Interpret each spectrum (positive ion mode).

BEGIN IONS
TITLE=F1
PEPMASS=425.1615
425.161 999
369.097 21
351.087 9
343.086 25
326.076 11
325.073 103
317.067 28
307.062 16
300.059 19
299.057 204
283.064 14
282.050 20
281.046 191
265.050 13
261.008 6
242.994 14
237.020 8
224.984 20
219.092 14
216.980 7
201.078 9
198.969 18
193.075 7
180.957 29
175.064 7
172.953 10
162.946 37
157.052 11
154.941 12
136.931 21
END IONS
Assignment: Likely metal adduct ion. Confidence 0.51. It comes off at 4.5 min.

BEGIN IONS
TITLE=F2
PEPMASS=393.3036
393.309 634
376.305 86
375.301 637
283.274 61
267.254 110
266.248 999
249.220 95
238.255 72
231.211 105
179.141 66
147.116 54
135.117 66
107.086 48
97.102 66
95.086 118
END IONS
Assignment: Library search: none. No confident formula. It comes off at 5.3 min.

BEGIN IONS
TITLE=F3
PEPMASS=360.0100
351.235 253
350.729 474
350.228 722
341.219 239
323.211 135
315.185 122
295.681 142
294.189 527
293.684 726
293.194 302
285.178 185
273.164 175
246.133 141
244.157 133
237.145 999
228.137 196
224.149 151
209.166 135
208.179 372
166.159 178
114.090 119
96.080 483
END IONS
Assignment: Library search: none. No confident formula. It comes off at 3.9 min.

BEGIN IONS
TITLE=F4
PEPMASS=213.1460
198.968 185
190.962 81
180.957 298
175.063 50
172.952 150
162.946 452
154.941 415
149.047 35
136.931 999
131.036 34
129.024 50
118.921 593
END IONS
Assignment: Likely inorganic or metal-containing ion. Confidence 0.80. It comes off at 4.5 min.

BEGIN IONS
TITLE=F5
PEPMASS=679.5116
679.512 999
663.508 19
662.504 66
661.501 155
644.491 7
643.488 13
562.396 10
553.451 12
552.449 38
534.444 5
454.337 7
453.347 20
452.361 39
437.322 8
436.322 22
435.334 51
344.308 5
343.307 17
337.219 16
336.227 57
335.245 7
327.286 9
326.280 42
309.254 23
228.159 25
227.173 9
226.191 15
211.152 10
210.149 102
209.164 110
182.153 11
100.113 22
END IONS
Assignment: Fragment formulas: 661.501 C36H65N6O5+, 552.449 C30H58N5O4+, 336.227 C18H30N3O3+, 326.280 C18H36N3O2+, 210.149 C12H20NO2+, 209.164 C12H21N2O+. [M+H]+ of C36H66N6O6; best candidate, uncertain: O=C1CCCCC(=O)NCCCCCCNC(=O)CCCCC(=O)NCCCCCCNC(=O)CCCCC(=O)NCCCCCCN1. Confidence 0.60. It comes off at 4.0 min.
Possible structures for C36H66N6O6 [M+H]+ (probability): O=C1CCCCC(=O)NCCCCCCNC(=O)CCCCC(=O)NCCCCCCNC(=O)CCCCC(=O)NCCCCCCN1 0.60; something else 0.40

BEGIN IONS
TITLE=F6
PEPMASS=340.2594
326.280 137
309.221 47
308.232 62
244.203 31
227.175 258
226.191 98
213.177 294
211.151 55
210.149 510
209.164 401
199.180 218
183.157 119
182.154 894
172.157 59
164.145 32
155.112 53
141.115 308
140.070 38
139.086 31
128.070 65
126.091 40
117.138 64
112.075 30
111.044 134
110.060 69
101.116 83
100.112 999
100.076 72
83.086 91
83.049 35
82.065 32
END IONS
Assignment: Fragments: 182.154 C11H20NO+, 100.112 C6H14N+. Tentative composition C18H34N3O3+. Confidence 0.61. It comes off at 4.0 min.
Possible structures for C18H33N3O3 [M+H]+ (probability): O=C1CCCCCNC(=O)CCCCC(=O)NCCCCCCN1 (in silico) 0.23; something else 0.77

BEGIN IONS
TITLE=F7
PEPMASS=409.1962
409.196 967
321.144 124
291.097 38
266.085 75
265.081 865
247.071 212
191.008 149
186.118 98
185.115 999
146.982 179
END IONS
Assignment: Fragment formulas: 265.081 C8H19NaO6P+, 247.071 C8H17NaO5P+, 185.115 C8H18NaO3+. [M+Na]+ of C16H35O8P; best candidate, uncertain: bis[2-(2-butoxyethoxy)ethyl] hydrogen phosphate, CCCCOCCOCCOP(=O)(O)OCCOCCOCCCC. Confidence 0.69. It comes off at 4.5 min.
Possible structures for C16H35O8P [M+Na]+ (probability): bis[2-(2-butoxyethoxy)ethyl] hydrogen phosphate, CCCCOCCOCCOP(=O)(O)OCCOCCOCCCC 0.69; something else 0.31

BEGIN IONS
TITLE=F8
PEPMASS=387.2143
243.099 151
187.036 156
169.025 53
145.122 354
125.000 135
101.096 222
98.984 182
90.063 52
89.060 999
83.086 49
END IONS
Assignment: Main product ions: 145.122 C8H17O2+, 101.096 C6H13O+, 89.060 C4H9O2+. Likely bis[2-(2-butoxyethoxy)ethyl] hydrogen phosphate, CCCCOCCOCCOP(=O)(O)OCCOCCOCCCC (C16H35O8P, [M+H]+). Class: Organic phosphoric acids and derivatives. Confidence 0.70. It comes off at 4.5 min.
Possible structures for C16H35O8P [M+H]+ (probability): bis[2-(2-butoxyethoxy)ethyl] hydrogen phosphate, CCCCOCCOCCOP(=O)(O)OCCOCCOCCCC 0.70; something else 0.30

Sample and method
Source given for the study: Marine Sediment
MS platform: impact
Material: marine reef sediment
Method: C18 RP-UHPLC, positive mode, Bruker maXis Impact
Extract: 50% methanol
Data set: SEED Sediment Samples Dec 2018
Tags: Marine Sediment, Reef, Soil
Accession: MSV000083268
